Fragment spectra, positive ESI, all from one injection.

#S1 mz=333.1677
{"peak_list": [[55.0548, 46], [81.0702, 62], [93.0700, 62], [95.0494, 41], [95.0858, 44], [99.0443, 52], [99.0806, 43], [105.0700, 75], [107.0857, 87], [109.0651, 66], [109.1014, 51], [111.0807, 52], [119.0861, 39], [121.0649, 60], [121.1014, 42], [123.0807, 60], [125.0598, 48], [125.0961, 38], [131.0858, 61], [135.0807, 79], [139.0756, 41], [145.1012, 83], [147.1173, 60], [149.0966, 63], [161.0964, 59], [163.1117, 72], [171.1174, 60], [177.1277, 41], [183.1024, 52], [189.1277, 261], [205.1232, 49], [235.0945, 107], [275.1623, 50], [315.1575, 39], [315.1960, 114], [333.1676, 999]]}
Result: Ion formula probably C17H26NaO5+. (p = 0.56). tR 257 s.
Assigned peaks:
- 55.0548: C4H7+
- 81.0702: C6H9+
- 93.0700: C7H9+
- 95.0494: C6H7O+
- 95.0858: C7H11+
- 99.0443: C5H7O2+
- 99.0806: C6H11O+
- 105.0700: C8H9+
- 107.0857: C8H11+
- 109.0651: C7H9O+
- 109.1014: C8H13+
- 111.0807: C7H11O+
- 119.0861: C9H11+
- 121.0649: C8H9O+
- 121.1014: C9H13+
- 123.0807: C8H11O+
- 125.0598: C7H9O2+
- 125.0961: C8H13O+
- 131.0858: C10H11+
- 135.0807: C9H11O+
- 139.0756: C8H11O2+
- 145.1012: C11H13+
- 147.1173: C11H15+
- 149.0966: C10H13O+
- 161.0964: C11H13O+
- 163.1117: C11H15O+
- 171.1174: C13H15+
- 177.1277: C12H17O+
- 183.1024: C10H15O3+
- 189.1277: C13H17O+
- 205.1232: C13H17O2+
- 235.0945: C11H16NaO4+ (C6H10O lost)
- 275.1623: C15H24NaO3+ (C2H2O2 lost)
- 315.1575: C17H24NaO4+ (H2O lost)
- 333.1676: C17H26NaO5+ (precursor)

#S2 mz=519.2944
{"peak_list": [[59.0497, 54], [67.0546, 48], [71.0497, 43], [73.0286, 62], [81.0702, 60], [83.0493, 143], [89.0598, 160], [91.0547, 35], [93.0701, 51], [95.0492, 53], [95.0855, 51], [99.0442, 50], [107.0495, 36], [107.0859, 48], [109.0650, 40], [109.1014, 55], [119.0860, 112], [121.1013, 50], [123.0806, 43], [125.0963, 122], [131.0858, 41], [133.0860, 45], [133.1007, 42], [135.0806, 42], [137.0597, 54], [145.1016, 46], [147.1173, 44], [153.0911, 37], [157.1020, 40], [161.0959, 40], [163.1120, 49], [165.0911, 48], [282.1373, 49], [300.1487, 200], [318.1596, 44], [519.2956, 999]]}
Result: Ion formula probably C27H44NaO8+. A better scan would help confirm this. (p = 0.68). tR 258 s.
Chance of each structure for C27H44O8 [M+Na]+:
- muristerone a, CC(C)CCC(O)C(C)(O)C1CCC2(O)C3=CC(=O)C4(O)CC(O)C(O)CC4(C)C3C(O)CC12C (0.05)
- CC(C)(O)CCC(O)C(C)(O)C1CCC2(O)C3=CC(=O)C4(O)CC(O)C(O)CC4(C)C3CCC12C (0.04)
- Turkesterone, CC(C)(O)CCC(O)C(C)(O)C1CCC2(O)C3=CC(=O)C4CC(O)C(O)CC4(C)C3C(O)CC12C (0.04)
- none of these (0.87)
Assigned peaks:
- 59.0497: C3H7O+
- 67.0546: C5H7+
- 71.0497: C4H7O+
- 73.0286: C3H5O2+
- 81.0702: C6H9+
- 83.0493: C5H7O+
- 91.0547: C7H7+
- 93.0701: C7H9+
- 95.0492: C6H7O+
- 95.0855: C7H11+
- 99.0442: C5H7O2+
- 107.0495: C7H7O+
- 107.0859: C8H11+
- 109.0650: C7H9O+
- 109.1014: C8H13+
- 119.0860: C9H11+
- 121.1013: C9H13+
- 123.0806: C8H11O+
- 125.0963: C8H13O+
- 131.0858: C10H11+
- 133.1007: C10H13+
- 135.0806: C9H11O+
- 137.0597: C8H9O2+
- 145.1016: C11H13+
- 147.1173: C11H15+
- 153.0911: C9H13O2+
- 157.1020: C12H13+
- 161.0959: C11H13O+
- 163.1120: C11H15O+
- 165.0911: C10H13O2+
- 519.2956: C27H44NaO8+ (precursor)

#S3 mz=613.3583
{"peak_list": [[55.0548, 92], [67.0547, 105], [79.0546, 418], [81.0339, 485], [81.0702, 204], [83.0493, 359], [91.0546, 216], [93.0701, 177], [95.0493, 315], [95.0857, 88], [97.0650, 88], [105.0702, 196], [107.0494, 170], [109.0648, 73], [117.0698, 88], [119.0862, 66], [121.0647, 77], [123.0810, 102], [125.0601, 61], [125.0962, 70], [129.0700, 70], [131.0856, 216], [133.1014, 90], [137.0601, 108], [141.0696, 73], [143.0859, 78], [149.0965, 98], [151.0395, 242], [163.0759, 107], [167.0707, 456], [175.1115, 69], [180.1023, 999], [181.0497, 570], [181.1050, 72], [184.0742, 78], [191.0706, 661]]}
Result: Ion formula probably C32H53O11+. This spectrum alone may not be enough to confirm it. (p = 0.57). tR 258 s.
Assigned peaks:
- 55.0548: C4H7+
- 67.0547: C5H7+
- 79.0546: C6H7+
- 81.0339: C5H5O+
- 81.0702: C6H9+
- 83.0493: C5H7O+
- 91.0546: C7H7+
- 93.0701: C7H9+
- 95.0493: C6H7O+
- 95.0857: C7H11+
- 97.0650: C6H9O+
- 105.0702: C8H9+
- 107.0494: C7H7O+
- 109.0648: C7H9O+
- 117.0698: C9H9+
- 119.0862: C9H11+
- 121.0647: C8H9O+
- 123.0810: C8H11O+
- 125.0601: C7H9O2+
- 125.0962: C8H13O+
- 129.0700: C10H9+
- 131.0856: C10H11+
- 133.1014: C10H13+
- 137.0601: C8H9O2+
- 141.0696: C11H9+
- 143.0859: C11H11+
- 149.0965: C10H13O+
- 151.0395: C8H7O3+
- 163.0759: C10H11O2+
- 167.0707: C9H11O3+
- 175.1115: C12H15O+
- 181.0497: C9H9O4+
- 191.0706: C11H11O3+

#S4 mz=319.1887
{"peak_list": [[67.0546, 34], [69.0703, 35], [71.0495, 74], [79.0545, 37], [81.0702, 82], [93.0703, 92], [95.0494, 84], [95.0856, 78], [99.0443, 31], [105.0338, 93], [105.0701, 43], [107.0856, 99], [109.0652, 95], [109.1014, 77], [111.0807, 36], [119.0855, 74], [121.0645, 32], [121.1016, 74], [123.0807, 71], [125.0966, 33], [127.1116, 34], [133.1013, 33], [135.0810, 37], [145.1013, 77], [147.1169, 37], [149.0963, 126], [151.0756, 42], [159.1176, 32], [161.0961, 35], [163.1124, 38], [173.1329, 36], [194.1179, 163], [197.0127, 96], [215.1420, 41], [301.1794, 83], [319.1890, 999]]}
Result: Mass differences fit H2O to 301.1794. Fragments with one fitting formula: 163.1124 C11H15O+, 149.0963 C10H13O+, 147.1169 C11H15+, 145.1013 C11H13+, 135.0810 C9H11O+, 133.1013 C10H13+, 125.0966 C8H13O+, 123.0807 C8H11O+, 121.1016 C9H13+, 119.0855 C9H11+, 111.0807 C7H11O+, 109.1014 C8H13+, 109.0652 C7H9O+, 107.0856 C8H11+, 105.0701 C8H9+, 99.0443 C5H7O2+, 95.0856 C7H11+, 95.0494 C6H7O+, 93.0703 C7H9+, 81.0702 C6H9+, 79.0545 C6H7+, 71.0495 C4H7O+, 69.0703 C5H9+, 67.0546 C5H7+. tR 258 s.

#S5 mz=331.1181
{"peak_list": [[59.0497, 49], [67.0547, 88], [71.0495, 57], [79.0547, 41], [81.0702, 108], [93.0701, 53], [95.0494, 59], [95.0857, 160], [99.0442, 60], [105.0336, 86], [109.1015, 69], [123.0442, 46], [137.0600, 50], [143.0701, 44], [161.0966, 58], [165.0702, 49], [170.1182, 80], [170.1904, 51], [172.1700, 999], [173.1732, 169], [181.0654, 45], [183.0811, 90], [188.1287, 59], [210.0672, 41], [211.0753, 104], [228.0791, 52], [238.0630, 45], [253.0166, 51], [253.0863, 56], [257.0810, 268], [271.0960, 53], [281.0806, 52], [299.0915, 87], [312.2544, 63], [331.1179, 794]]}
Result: Ion formula probably C18H19O6+. A better scan would help confirm this. tR 259 s.

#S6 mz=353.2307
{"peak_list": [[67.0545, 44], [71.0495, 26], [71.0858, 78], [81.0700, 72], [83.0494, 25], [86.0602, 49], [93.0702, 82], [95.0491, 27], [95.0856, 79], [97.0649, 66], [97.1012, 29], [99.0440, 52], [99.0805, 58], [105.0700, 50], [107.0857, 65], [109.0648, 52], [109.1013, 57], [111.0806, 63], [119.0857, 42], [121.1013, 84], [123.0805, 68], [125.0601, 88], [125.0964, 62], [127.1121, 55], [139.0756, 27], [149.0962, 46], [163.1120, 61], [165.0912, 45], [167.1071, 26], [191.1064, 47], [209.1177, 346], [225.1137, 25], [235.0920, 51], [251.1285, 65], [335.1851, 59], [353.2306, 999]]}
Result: Fragments with one fitting formula: 163.1120 C11H15O+, 149.0962 C10H13O+, 127.1121 C8H15O+, 125.0964 C8H13O+, 125.0601 C7H9O2+, 123.0805 C8H11O+, 121.1013 C9H13+, 119.0857 C9H11+, 111.0806 C7H11O+, 109.1013 C8H13+, 109.0648 C7H9O+, 107.0857 C8H11+, 105.0700 C8H9+, 99.0805 C6H11O+, 99.0440 C5H7O2+, 97.1012 C7H13+, 97.0649 C6H9O+, 95.0856 C7H11+, 95.0491 C6H7O+, 93.0702 C7H9+, 86.0602 C4H8NO+, 83.0494 C5H7O+, 81.0700 C6H9+, 71.0858 C5H11+, 71.0495 C4H7O+, 67.0545 C5H7+. tR 259 s.

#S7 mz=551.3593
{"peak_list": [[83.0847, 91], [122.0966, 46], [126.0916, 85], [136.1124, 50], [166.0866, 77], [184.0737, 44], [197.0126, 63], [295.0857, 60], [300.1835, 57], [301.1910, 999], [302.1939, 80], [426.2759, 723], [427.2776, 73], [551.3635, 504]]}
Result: Ion formula probably C32H47N4O4+. (p = 0.50). tR 260 s.
Assigned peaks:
- 122.0966: C8H12N+
- 126.0916: C7H12NO+
- 136.1124: C9H14N+
- 166.0866: C9H12NO2+
- 301.1910: C18H25N2O2+
- 426.2759: C25H36N3O3+
- 551.3635: C32H47N4O4+ (precursor)

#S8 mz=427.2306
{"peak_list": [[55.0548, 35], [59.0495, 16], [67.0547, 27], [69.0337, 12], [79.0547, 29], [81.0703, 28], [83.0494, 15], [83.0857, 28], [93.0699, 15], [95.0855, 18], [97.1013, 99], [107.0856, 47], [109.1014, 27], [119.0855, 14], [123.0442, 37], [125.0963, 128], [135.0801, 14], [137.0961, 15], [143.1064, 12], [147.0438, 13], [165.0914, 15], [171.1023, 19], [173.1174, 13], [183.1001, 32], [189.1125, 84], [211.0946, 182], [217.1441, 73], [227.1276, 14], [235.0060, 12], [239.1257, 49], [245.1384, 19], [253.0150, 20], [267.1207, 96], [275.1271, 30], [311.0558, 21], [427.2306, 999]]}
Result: Ion formula probably C20H36NaO8+. tR 260 s.
Assigned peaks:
- 55.0548: C4H7+
- 59.0495: C3H7O+
- 67.0547: C5H7+
- 69.0337: C4H5O+
- 79.0547: C6H7+
- 81.0703: C6H9+
- 83.0494: C5H7O+
- 83.0857: C6H11+
- 93.0699: C7H9+
- 95.0855: C7H11+
- 97.1013: C7H13+
- 107.0856: C8H11+
- 109.1014: C8H13+
- 119.0855: C9H11+
- 123.0442: C7H7O2+
- 125.0963: C8H13O+
- 135.0801: C9H11O+
- 137.0961: C9H13O+
- 143.1064: C8H15O2+
- 147.0438: C9H7O2+
- 165.0914: C10H13O2+
- 171.1023: C9H15O3+
- 173.1174: C9H17O3+
- 183.1001: C8H16NaO3+
- 189.1125: C9H17O4+
- 211.0946: C9H16NaO4+
- 217.1441: C11H21O4+
- 227.1276: C12H19O4+
- 239.1257: C11H20NaO4+
- 245.1384: C12H21O5+
- 267.1207: C12H20NaO5+
- 427.2306: C20H36NaO8+ (precursor)

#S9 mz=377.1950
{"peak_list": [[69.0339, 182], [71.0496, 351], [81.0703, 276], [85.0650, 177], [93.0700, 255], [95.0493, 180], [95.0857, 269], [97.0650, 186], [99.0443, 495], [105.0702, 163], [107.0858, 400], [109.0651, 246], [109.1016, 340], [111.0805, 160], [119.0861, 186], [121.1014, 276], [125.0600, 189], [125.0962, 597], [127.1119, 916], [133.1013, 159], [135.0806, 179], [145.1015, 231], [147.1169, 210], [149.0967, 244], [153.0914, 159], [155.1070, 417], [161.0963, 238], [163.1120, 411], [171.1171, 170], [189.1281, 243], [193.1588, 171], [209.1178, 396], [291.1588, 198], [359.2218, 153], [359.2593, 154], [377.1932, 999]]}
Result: Ion formula probably C19H30NaO6+. This ion alone may not settle the call. (p = 0.82). tR 261 s.
Assigned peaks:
- 69.0339: C4H5O+
- 71.0496: C4H7O+
- 81.0703: C6H9+
- 85.0650: C5H9O+
- 93.0700: C7H9+
- 95.0493: C6H7O+
- 95.0857: C7H11+
- 97.0650: C6H9O+
- 99.0443: C5H7O2+
- 105.0702: C8H9+
- 107.0858: C8H11+
- 109.0651: C7H9O+
- 109.1016: C8H13+
- 111.0805: C7H11O+
- 119.0861: C9H11+
- 121.1014: C9H13+
- 125.0600: C7H9O2+
- 125.0962: C8H13O+
- 127.1119: C8H15O+
- 133.1013: C10H13+
- 135.0806: C9H11O+
- 145.1015: C11H13+
- 147.1169: C11H15+
- 149.0967: C10H13O+
- 153.0914: C9H13O2+
- 155.1070: C9H15O2+
- 161.0963: C11H13O+
- 163.1120: C11H15O+
- 171.1171: C13H15+
- 189.1281: C13H17O+
- 193.1588: C13H21O+
- 209.1178: C12H17O3+
- 291.1588: C17H23O4+ (C2H7NaO2 lost)
- 377.1932: C19H30NaO6+ (precursor)

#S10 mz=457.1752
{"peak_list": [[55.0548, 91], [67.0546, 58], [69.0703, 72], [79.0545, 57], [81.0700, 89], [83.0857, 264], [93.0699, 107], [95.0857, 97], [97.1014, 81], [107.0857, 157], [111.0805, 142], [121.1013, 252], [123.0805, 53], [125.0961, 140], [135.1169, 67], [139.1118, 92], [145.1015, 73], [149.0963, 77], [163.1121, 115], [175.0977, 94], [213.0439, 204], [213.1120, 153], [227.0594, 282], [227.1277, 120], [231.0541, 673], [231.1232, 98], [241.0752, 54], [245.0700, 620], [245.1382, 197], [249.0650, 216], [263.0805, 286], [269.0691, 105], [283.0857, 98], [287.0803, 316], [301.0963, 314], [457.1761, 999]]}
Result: Fragments with one fitting formula: 163.1121 C11H15O+, 149.0963 C10H13O+, 145.1015 C11H13+, 139.1118 C9H15O+, 135.1169 C10H15+, 125.0961 C8H13O+, 123.0805 C8H11O+, 121.1013 C9H13+, 111.0805 C7H11O+, 107.0857 C8H11+, 97.1014 C7H13+, 95.0857 C7H11+, 93.0699 C7H9+, 83.0857 C6H11+, 81.0700 C6H9+, 79.0545 C6H7+, 69.0703 C5H9+, 67.0546 C5H7+, 55.0548 C4H7+. Tentative formulas, best first: C19H29N4O7S+ (score 0.18, explains 100%). tR 262 s.

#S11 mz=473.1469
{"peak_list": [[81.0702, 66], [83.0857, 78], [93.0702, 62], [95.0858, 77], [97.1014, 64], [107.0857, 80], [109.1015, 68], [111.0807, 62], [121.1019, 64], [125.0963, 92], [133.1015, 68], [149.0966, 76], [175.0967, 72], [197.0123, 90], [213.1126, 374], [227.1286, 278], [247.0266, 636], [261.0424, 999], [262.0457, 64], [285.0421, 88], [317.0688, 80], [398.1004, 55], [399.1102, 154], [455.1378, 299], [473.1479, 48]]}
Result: Mass differences fit H2O to 455.1378. Tentative formulas, best first: C21H29O10S+ (score 0.86, explains 100%). Assuming C21H29O10S+: assigned ions: 455.1378 C21H27O9S+, 399.1102 C18H23O8S+, 317.0688 C13H17O7S+, 285.0421 C12H13O6S+, 261.0424 C10H13O6S+, 247.0266 C9H11O6S+, 227.1286 C12H19O4+, 213.1126 C11H17O4+, 197.0123 C5H9O6S+, 175.0967 C8H15O4+, 149.0966 C10H13O+, 133.1015 C10H13+, 125.0963 C8H13O+, 121.1019 C9H13+, 111.0807 C7H11O+, 109.1015 C8H13+, 107.0857 C8H11+, 97.1014 C7H13+, 95.0858 C7H11+, 93.0702 C7H9+, 83.0857 C6H11+, 81.0702 C6H9+. tR 262 s.

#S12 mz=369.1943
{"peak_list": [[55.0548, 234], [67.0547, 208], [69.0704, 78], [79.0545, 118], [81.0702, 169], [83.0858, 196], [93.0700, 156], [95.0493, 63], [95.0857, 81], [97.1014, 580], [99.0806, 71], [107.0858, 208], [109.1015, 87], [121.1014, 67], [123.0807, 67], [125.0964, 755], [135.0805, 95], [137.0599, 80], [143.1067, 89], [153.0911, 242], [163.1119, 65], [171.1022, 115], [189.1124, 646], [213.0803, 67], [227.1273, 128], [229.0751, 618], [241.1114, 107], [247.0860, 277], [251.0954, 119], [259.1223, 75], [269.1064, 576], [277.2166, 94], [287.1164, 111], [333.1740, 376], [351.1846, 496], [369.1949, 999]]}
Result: Mass differences fit H2O to 351.1846, 2 H2O to 333.1740. Fragments with one fitting formula: 171.1022 C9H15O3+, 163.1119 C11H15O+, 143.1067 C8H15O2+, 135.0805 C9H11O+, 125.0964 C8H13O+, 123.0807 C8H11O+, 121.1014 C9H13+, 109.1015 C8H13+, 107.0858 C8H11+, 99.0806 C6H11O+, 97.1014 C7H13+, 95.0857 C7H11+, 95.0493 C6H7O+, 93.0700 C7H9+, 83.0858 C6H11+, 81.0702 C6H9+, 79.0545 C6H7+, 69.0704 C5H9+, 67.0547 C5H7+, 55.0548 C4H7+. Tentative formulas, best first: C16H33O7S+ (score 0.49, explains 92%). tR 263 s.

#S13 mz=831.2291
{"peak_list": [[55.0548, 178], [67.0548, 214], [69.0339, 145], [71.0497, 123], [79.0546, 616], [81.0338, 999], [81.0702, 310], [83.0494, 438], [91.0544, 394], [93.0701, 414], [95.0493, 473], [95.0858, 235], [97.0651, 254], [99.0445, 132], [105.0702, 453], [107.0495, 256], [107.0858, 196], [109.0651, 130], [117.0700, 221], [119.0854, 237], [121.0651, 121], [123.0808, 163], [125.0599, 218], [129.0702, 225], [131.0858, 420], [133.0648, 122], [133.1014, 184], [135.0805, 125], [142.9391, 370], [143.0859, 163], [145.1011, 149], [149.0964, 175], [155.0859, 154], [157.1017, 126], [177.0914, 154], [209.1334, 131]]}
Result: Fragments with one fitting formula: 157.1017 C12H13+, 155.0859 C12H11+, 149.0964 C10H13O+, 145.1011 C11H13+, 143.0859 C11H11+, 135.0805 C9H11O+, 133.1014 C10H13+, 131.0858 C10H11+, 129.0702 C10H9+, 125.0599 C7H9O2+, 123.0808 C8H11O+, 121.0651 C8H9O+, 119.0854 C9H11+, 117.0700 C9H9+, 109.0651 C7H9O+, 107.0858 C8H11+, 107.0495 C7H7O+, 105.0702 C8H9+, 99.0445 C5H7O2+, 97.0651 C6H9O+, 95.0858 C7H11+, 95.0493 C6H7O+, 93.0701 C7H9+, 91.0544 C7H7+, 83.0494 C5H7O+, 81.0702 C6H9+, 81.0338 C5H5O+, 79.0546 C6H7+, 71.0497 C4H7O+, 69.0339 C4H5O+, 67.0548 C5H7+, 55.0548 C4H7+. tR 263 s.

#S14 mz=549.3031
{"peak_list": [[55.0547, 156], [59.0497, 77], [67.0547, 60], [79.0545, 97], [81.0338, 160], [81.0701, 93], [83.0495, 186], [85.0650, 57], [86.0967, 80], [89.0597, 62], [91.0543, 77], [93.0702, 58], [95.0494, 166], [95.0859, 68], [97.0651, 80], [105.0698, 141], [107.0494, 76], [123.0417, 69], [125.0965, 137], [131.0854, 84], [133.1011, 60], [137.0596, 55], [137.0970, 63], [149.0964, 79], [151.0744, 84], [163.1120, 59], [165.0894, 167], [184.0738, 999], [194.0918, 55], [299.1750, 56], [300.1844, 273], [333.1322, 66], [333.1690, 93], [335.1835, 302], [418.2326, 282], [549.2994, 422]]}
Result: Fragments with one fitting formula: 163.1120 C11H15O+, 149.0964 C10H13O+, 137.0970 C9H13O+, 133.1011 C10H13+, 131.0854 C10H11+, 125.0965 C8H13O+, 107.0494 C7H7O+, 105.0698 C8H9+, 97.0651 C6H9O+, 95.0859 C7H11+, 95.0494 C6H7O+, 93.0702 C7H9+, 91.0543 C7H7+, 89.0597 C4H9O2+, 86.0967 C5H12N+, 85.0650 C5H9O+, 83.0495 C5H7O+, 81.0701 C6H9+, 81.0338 C5H5O+, 79.0545 C6H7+, 67.0547 C5H7+, 59.0497 C3H7O+, 55.0547 C4H7+. Tentative formulas, best first: C28H46NaO9+ (score 0.19, explains 93%). tR 263 s.

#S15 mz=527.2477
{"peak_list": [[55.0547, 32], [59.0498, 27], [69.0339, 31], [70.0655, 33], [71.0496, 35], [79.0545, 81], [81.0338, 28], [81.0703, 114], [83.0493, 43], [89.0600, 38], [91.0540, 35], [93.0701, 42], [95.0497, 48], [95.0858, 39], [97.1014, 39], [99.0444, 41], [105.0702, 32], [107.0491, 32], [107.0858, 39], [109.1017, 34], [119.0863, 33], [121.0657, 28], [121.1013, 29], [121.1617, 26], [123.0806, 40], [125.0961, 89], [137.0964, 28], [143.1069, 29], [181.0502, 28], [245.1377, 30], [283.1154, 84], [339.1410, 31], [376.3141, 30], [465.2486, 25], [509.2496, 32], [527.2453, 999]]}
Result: Fragments with one fitting formula: 143.1069 C8H15O2+, 137.0964 C9H13O+, 125.0961 C8H13O+, 123.0806 C8H11O+, 121.1013 C9H13+, 121.0657 C8H9O+, 119.0863 C9H11+, 109.1017 C8H13+, 107.0858 C8H11+, 107.0491 C7H7O+, 105.0702 C8H9+, 99.0444 C5H7O2+, 97.1014 C7H13+, 95.0858 C7H11+, 95.0497 C6H7O+, 93.0701 C7H9+, 91.0540 C7H7+, 89.0600 C4H9O2+, 83.0493 C5H7O+, 81.0703 C6H9+, 81.0338 C5H5O+, 79.0545 C6H7+, 71.0496 C4H7O+, 70.0655 C4H8N+, 69.0339 C4H5O+, 59.0498 C3H7O+, 55.0547 C4H7+. tR 264 s.

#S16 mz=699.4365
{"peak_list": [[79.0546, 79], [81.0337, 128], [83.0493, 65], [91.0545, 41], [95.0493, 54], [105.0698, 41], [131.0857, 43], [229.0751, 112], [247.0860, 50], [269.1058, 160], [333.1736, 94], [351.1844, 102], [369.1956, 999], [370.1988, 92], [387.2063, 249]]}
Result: Fragments with one fitting formula: 95.0493 C6H7O+, 83.0493 C5H7O+, 81.0337 C5H5O+, 79.0546 C6H7+. tR 264 s.

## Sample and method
Species: Homo sapiens
MS platform: Q Exactive
Method: C18 RP-UHPLC Q Exactive positive
Swab type: S2
Material: feces
Extract: 90% methanol
Data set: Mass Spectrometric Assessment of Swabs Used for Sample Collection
Tags: Swab, metabolomics, GNPS, feces
Repository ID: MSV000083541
